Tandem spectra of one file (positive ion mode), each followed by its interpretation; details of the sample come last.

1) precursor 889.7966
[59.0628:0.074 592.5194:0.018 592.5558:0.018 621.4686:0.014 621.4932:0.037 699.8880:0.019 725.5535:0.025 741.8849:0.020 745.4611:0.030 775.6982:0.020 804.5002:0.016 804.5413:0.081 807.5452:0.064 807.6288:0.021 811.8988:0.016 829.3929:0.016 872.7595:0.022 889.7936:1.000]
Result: Best ion formula, uncertain: C55H105N2O6+. Another ion of the same compound would help confirm this. tR 11.9 min.

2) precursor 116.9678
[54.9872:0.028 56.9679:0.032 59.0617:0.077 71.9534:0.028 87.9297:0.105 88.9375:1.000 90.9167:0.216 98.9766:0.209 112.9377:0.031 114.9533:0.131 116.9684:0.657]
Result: Reads as inorganic or metal-containing ion. Estimated probability 0.80. tR 17.2 min.

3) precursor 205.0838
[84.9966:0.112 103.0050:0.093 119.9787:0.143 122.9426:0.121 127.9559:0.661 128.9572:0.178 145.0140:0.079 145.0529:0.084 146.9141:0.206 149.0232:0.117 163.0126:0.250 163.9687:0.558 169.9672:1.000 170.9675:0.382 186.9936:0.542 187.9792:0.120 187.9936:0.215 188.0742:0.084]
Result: Fragments with one fitting formula: 145.0140 C5H5O5+. tR 13.9 min.

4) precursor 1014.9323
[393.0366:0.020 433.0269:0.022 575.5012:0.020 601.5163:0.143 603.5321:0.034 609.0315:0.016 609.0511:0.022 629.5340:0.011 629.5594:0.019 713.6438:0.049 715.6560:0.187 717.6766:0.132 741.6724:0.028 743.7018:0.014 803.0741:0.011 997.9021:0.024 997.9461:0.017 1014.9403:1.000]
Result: Best ion formula, uncertain: C65H124NO6+. tR 11.7 min.
Peak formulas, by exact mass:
- 575.5012 C37H67O4+
- 601.5163 C39H69O4+
- 603.5321 C39H71O4+
- 713.6438 C47H85O4+
- 715.6560 C47H87O4+
- 717.6766 C47H89O4+
- 741.6724 C49H89O4+
- 1014.9403 C65H124NO6+ precursor

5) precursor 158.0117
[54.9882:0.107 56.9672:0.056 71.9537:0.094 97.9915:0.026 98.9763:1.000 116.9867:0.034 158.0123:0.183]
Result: Reads as inorganic or metal-containing ion. Estimated probability 0.80. tR 17.2 min.

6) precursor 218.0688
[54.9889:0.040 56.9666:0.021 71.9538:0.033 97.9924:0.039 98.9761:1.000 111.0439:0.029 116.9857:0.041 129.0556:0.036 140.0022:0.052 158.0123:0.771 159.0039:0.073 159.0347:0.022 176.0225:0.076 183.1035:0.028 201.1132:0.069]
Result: Reads as calcium adduct ion (CaC7H16NO4+). Estimated probability 0.62. tR 12.0 min.

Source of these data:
Organism: Homo sapiens
Sample metadata: clinical group: bipolar disorder (type I); material: fasted plasma; method: positive mode QTOF
Title: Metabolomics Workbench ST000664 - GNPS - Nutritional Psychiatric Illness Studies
